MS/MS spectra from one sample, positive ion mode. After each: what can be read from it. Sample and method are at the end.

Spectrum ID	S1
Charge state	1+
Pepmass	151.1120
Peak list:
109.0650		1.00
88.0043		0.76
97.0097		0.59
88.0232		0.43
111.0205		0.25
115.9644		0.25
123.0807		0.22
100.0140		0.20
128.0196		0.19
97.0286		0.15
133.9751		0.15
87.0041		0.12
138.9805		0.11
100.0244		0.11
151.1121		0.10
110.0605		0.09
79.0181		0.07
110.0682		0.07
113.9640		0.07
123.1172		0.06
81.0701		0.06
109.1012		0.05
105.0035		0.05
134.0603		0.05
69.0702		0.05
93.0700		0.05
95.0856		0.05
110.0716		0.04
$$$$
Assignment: The ion is C10H15O+. May be an in-source fragment. Some main peaks are unassigned, so the spectrum may be mixed. Observed at 205 s.

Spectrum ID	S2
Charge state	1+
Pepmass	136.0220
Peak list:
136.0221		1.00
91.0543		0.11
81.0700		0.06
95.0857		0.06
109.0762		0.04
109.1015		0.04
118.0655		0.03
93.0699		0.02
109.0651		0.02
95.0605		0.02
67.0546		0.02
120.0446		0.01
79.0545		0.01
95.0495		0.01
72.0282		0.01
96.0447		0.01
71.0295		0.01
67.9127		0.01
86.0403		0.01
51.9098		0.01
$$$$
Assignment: Unassigned. Observed at 202 s.

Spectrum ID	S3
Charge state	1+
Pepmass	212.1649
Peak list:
88.9526		1.00
83.0856		0.49 "C6H11+"
81.0701		0.48 "C6H9+"
88.0757		0.46 "C4H10NO+"
212.1648		0.46 "C12H22NO2+ precursor"
121.1013		0.41 "C9H13+ loss of C3H9NO2"
149.1330		0.40 "C11H17+ loss of CH5NO2"
137.0967		0.35 "C9H13O+ loss of C3H9NO"
95.0856		0.34 "C7H11+"
93.0700		0.32 "C7H9+"
69.0702		0.27 "C5H9+"
85.0649		0.26 "C5H9O+"
195.1386		0.25 "C12H19O2+ loss of NH3"
107.0857		0.25 "C8H11+"
147.9900		0.24
177.1277		0.24 "C12H17O+ loss of H2O + NH3"
97.1014		0.23 "C7H13+"
84.9598		0.23
135.1172		0.22 "C10H15+ loss of C2H7NO2"
170.1905		0.22
109.1015		0.21 "C8H13+"
166.1594		0.21 "C11H20N+ loss of CH2O2"
111.0806		0.18 "C7H11O+"
143.9972		0.12
67.0546		0.11 "C5H7+"
71.0495		0.11 "C4H7O+"
99.0442		0.10 "C5H7O2+"
149.9406		0.10
$$$$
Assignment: The ion is C12H22NO2+. (p = 0.98). Observed at 201 s.

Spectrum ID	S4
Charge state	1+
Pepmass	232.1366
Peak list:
232.1367		1.00 "C11H22NO2S+ precursor"
215.1102		0.99 "C11H19O2S+ loss of NH3"
128.1437		0.85 "C8H18N+"
87.0264		0.41 "C4H7S+"
186.1316		0.38 "C10H20NS+ loss of CH2O2"
67.0546		0.31 "C5H7+"
109.1014		0.30 "C8H13+"
69.0702		0.30 "C5H9+"
76.0218		0.17 "C2H6NS+"
101.0421		0.12 "C5H9S+"
86.9900		0.12 "C3H3OS+"
58.9954		0.11 "C2H3S+"
105.0008		0.10 "C3H5O2S+"
216.1138		0.10
129.1472		0.08
116.0532		0.07 "C5H10NS+"
55.0183		0.07 "C3H3O+"
169.1049		0.07 "C10H17S+ loss of CH5NO2"
95.0856		0.05 "C7H11+"
143.0894		0.05 "C8H15S+ loss of C3H7NO2"
55.0547		0.05 "C4H7+"
83.0857		0.05 "C6H11+"
187.1346		0.03
81.0701		0.02
88.0393		0.02
73.0108		0.02
$$$$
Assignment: [M+H]+ of C11H21NO2S; best candidate, uncertain: 2-heptyl-1,3-thiazolidine-4-carboxylic acid, CCCCCCCC1NC(C(=O)O)CS1. (p = 0.50). Observed at 200 s.
Possible structures for C11H21NO2S [M+H]+ (probability): 50% 2-heptyl-1,3-thiazolidine-4-carboxylic acid, CCCCCCCC1NC(C(=O)O)CS1; 6% 2-heptan-3-yl-1,3-thiazolidine-4-carboxylic acid, CCCCC(CC)C1NC(C(=O)O)CS1; 44% not listed

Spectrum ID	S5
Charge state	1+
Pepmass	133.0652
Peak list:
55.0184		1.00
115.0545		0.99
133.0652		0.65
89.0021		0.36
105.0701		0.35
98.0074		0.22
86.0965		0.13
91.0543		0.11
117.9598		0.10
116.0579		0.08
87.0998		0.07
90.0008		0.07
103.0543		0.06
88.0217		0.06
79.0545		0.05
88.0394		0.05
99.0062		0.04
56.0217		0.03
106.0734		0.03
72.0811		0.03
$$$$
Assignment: Mass differences fit H2O to 115.0545, CO to 105.0701, C2H2O to 91.0543, C6H6 to 55.0184. Fragments with one fitting formula: 115.0545 C9H7+, 105.0701 C8H9+, 103.0543 C8H7+, 91.0543 C7H7+, 86.0965 C5H12N+, 79.0545 C6H7+, 55.0184 C3H3O+. Observed at 206 s.

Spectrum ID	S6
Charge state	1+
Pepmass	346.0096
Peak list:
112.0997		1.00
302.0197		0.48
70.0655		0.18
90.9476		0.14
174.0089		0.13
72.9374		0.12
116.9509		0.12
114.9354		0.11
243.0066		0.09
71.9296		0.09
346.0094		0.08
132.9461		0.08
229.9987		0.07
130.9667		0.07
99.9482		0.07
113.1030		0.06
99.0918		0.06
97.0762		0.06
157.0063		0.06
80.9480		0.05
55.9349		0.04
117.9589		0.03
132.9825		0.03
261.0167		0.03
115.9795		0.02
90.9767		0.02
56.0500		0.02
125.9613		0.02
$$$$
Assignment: Likely iron adduct ion: FeC10H14N2O8+. (p = 0.67). Observed at 202 s.

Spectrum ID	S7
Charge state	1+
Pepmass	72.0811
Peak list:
72.0811		1.00 "C4H10N+ precursor"
55.0548		0.75 "C4H7+ loss of NH3"
57.0578		0.18
56.0500		0.03
56.0581		0.02
53.0391		0.02
$$$$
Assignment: The ion is C4H10N+. (p = 1.00). Observed at 205 s.

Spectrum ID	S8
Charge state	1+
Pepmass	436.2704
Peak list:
436.2696		1.00 "C24H38NO6+ precursor"
290.2115		0.25 "C18H28NO2+"
418.2599		0.02 "C24H36NO5+ loss of H2O"
262.2166		0.02 "C17H28NO+"
260.3091		0.02
85.0286		0.01 "C4H5O2+"
230.9441		0.01
195.2399		0.01
151.9077		0.01
88.9405		0.01
$$$$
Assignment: Ion formula probably C24H38NO6+. A better scan would help confirm this. (p = 0.88). Observed at 208 s.

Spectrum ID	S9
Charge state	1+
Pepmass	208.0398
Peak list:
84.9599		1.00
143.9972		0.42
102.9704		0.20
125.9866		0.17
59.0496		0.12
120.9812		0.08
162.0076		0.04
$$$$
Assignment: Likely calcium adduct ion: CaC7H10N3O2+. (p = 0.80). Observed at 203 s.

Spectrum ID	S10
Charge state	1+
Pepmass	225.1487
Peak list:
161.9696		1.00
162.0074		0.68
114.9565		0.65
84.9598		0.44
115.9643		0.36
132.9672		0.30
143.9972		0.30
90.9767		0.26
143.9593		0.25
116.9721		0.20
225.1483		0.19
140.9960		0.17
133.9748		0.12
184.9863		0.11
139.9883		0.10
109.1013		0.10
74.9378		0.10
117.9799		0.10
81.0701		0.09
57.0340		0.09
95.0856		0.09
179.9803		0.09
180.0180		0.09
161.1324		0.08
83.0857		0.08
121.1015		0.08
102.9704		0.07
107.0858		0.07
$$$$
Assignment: Ion formula probably C13H21O3+. Another ion of the same compound would help confirm this. Some main peaks are unassigned, so the spectrum may be mixed. Observed at 203 s.

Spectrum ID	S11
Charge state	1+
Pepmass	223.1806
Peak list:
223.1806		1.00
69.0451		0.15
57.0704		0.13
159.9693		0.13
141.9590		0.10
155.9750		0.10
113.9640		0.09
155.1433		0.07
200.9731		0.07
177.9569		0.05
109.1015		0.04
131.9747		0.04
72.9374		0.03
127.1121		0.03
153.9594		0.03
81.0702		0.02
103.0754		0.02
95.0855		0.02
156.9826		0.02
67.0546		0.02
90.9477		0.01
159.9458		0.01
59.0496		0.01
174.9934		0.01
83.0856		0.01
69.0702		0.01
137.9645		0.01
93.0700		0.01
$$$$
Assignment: [M+H]+ of C13H22N2O; best candidate, uncertain: 1-imidazol-1-yldecan-3-one, CCCCCCCC(=O)CCn1ccnc1. Observed at 205 s.

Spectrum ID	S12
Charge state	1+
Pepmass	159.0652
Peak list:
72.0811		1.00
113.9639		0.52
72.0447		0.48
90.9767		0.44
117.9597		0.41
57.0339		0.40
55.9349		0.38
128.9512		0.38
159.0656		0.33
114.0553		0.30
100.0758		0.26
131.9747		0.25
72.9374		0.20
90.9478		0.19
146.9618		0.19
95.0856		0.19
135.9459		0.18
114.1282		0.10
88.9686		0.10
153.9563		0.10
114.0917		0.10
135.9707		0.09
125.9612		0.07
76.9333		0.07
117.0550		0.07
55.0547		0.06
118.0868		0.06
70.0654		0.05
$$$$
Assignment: The ion is C7H11O4+. May be an in-source fragment. Some main peaks are unassigned, so the spectrum may be mixed. Observed at 203 s.

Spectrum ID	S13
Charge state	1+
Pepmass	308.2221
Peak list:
308.2222		1.00 "C18H30NO3+ precursor"
290.2116		0.24 "C18H28NO2+ loss of H2O"
291.2150		0.06
274.0918		0.05
167.0340		0.03
121.0288		0.03 "C7H5O2+"
197.0451		0.03
220.9064		0.02
112.0397		0.01 "C5H6NO2+"
95.0857		0.01
80.9481		0.01
130.0502		0.01
292.1033		0.01
179.0339		0.01
254.9238		0.01
183.0638		0.01
262.2166		0.01
204.1281		0.01
122.0602		0.01
306.2337		0.01
$$$$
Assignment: Ion C18H30NO3+, likely [M+H]+ of C18H29NO3; structure open. A better scan would help confirm this. (p = 0.78). Observed at 203 s.
Possible structures for C18H29NO3 [M+H]+ (probability): 28% O=C(O)CC1(CN2CC3(CCCCC3)CC2=O)CCCCC1; 72% not listed

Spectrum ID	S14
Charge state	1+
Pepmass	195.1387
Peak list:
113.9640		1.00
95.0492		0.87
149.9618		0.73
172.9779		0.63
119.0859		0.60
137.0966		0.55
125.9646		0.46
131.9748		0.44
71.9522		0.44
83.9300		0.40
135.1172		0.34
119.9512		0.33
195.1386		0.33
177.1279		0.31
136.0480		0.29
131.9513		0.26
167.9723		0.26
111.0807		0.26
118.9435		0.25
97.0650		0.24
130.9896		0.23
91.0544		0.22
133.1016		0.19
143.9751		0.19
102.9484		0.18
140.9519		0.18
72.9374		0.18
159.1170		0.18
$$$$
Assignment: The ion is C12H19O2+. May be an in-source fragment. Some main peaks are unassigned, so the spectrum may be mixed. Observed at 211 s.

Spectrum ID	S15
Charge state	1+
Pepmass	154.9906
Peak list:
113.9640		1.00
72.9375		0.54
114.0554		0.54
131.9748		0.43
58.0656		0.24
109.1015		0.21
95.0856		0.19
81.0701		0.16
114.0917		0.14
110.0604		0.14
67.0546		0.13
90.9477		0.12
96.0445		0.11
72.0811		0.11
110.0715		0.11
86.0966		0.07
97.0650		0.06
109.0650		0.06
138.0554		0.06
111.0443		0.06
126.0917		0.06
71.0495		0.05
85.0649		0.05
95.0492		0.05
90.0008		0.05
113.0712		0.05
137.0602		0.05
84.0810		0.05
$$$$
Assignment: Likely iron adduct ion: FeC4H7N2O+. (p = 0.88). Observed at 212 s.

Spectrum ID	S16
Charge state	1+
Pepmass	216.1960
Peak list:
181.1227		1.00
199.1340		0.88
80.9480		0.78
85.0649		0.68 "C5H9O+"
135.1173		0.63 "C10H15+ loss of C2H11NO2"
163.1483		0.53 "C12H19+ loss of 2 H2O + NH3"
151.9418		0.46
121.1016		0.42 "C9H13+ loss of C3H13NO2"
153.1278		0.37 "C10H17O+ loss of C2H9NO"
97.0649		0.36 "C6H9O+"
57.0704		0.36 "C4H9+"
83.0858		0.33 "C6H11+"
176.9726		0.31
107.0857		0.31 "C8H11+"
181.1588		0.29 "C12H21O+ loss of H2O + NH3"
90.9766		0.29
97.1013		0.27 "C7H13+"
73.0650		0.25 "C4H9O+"
163.1118		0.25
79.0545		0.23 "C6H7+"
102.0551		0.15
153.9375		0.15
133.9309		0.14
69.0702		0.14 "C5H9+"
93.0699		0.13 "C7H9+"
189.0877		0.12
111.0806		0.11 "C7H11O+"
136.1208		0.11
$$$$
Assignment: Ion C12H26NO2+, likely [M+NH4]+ of C12H22O2; structure open. (p = 0.77). Observed at 205 s.

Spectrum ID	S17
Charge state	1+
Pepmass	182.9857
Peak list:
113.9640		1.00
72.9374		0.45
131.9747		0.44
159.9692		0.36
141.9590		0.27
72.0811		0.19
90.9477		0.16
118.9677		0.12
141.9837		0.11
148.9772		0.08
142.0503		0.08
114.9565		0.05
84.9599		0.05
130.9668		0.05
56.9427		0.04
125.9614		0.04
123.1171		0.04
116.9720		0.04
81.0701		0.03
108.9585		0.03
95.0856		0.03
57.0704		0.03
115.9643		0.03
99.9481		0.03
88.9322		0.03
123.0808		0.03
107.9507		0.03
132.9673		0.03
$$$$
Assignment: Likely inorganic or metal-containing ion. (p = 0.80). Observed at 201 s.

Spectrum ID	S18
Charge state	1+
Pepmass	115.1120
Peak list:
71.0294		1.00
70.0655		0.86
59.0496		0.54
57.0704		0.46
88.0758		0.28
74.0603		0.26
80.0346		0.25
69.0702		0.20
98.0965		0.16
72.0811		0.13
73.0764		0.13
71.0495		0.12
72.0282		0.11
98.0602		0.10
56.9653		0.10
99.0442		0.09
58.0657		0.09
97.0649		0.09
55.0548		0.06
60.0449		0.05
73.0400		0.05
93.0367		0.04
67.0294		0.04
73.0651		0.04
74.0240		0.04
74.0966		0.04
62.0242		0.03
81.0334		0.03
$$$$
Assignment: Mass differences fit C2H6O to 69.0702, C4H8 to 59.0496. Fragments with one fitting formula: 73.0764 C3H9N2+, 72.0811 C4H10N+, 71.0495 C4H7O+, 70.0655 C4H8N+, 69.0702 C5H9+, 59.0496 C3H7O+, 58.0657 C3H8N+, 57.0704 C4H9+, 55.0548 C4H7+. Often a marker: 70.0655 (proline immonium); isomers are possible. Observed at 204 s.

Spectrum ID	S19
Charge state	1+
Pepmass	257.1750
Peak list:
240.1957		1.00
95.0856		0.64 "C7H11+"
257.1749		0.55 "C14H25O4+ precursor"
175.1485		0.46 "C13H19+ loss of CH6O4"
140.0687		0.30
194.1912		0.29
119.0858		0.28 "C9H11+"
221.1538		0.24 "C14H21O2+ loss of 2 H2O"
81.0700		0.23 "C6H9+"
241.1992		0.12
121.1015		0.11 "C9H13+"
97.1010		0.10 "C7H13+"
83.0857		0.10 "C6H11+"
239.1641		0.10 "C14H23O3+ loss of H2O"
223.1331		0.09 "C13H19O3+ loss of CH6O"
67.0547		0.08 "C5H7+"
123.0808		0.08 "C8H11O+"
223.1687		0.07
71.0860		0.07 "C5H11+"
97.0648		0.07 "C6H9O+"
93.0701		0.07 "C7H9+"
69.0702		0.07 "C5H9+"
212.2008		0.07
105.0703		0.07 "C8H9+"
133.1017		0.07 "C10H13+"
193.1600		0.07 "C13H21O+ loss of CH2O2 + H2O"
116.1117		0.06
132.0848		0.06
$$$$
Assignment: The ion is C14H25O4+. Class: Fatty Acyls. (p = 1.00). Observed at 209 s.

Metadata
Sample origin: Mus musculus
MS platform: Q Exactive
Material: blood plasma
Time: 10 weeks
Project: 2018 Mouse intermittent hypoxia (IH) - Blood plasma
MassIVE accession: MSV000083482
